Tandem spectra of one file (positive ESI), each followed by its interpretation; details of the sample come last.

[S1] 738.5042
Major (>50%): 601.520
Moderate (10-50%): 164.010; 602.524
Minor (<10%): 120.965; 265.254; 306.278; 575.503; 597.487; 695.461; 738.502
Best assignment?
Fragment formulas: 695.461 C37H69NaO8P+, 306.278 C20H36NO+. C39H74NNaO8P+; most likely C39H74NO8P as [M+Na]+. No structure assigned. Confidence 0.85. Retention 9.5 min.

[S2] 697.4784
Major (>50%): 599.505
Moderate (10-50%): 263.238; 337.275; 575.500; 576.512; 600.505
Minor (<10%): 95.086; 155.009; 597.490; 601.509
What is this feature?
Assigned ions: 599.505 C39H67O4+, 575.500 C37H67O4+, 337.275 C21H37O3+. A weak lead: PA 36:4, C39H69O8P, [M+H]+. Confidence 0.58. Retention 9.8 min.

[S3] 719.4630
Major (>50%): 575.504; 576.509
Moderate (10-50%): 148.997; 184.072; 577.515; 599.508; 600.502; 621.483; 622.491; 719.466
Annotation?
Assigned ions: 621.483 C39H66NaO4+, 148.997 C2H7NaO4P+. Tentative composition C39H69NaO8P+. Confidence 0.64. Retention 10.1 min.

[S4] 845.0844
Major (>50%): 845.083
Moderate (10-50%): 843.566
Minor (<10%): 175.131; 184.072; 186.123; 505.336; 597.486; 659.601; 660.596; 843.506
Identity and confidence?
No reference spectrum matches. Formula: undetermined. Retention 10.6 min.

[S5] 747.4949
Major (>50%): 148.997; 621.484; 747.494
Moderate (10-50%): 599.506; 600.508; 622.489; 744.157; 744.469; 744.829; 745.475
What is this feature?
C41H73NaO8P+; most likely C41H73O8P as [M+Na]+. No structure assigned. Likely class: Glycerophospholipids. Confidence 0.94. Retention 12.7 min.
Possible structures for C41H73O8P [M+Na]+ (probability): 0.24 CCC=CCC=CCC=CCCCCCCCC(=O)OC(COC(=O)CCCCCCCC=CCCCCCCCC)COP(=O)(O)OCC; 0.07 CCCC=CCC=CCCCCCCCC(=O)OCC(COP(=O)(O)OCC)OC(=O)CCCCCCCCCC=CCC=CCCCCC; 0.69 none of these

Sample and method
MS platform: maXis
Run type: blank
Method: C18 RP-UHPLC positive maXis
Title: GFOP - Food - Plate16 fruit/veg
Keywords: Global FoodOmics, GFOP, food, fruit, vegetable, metabolome
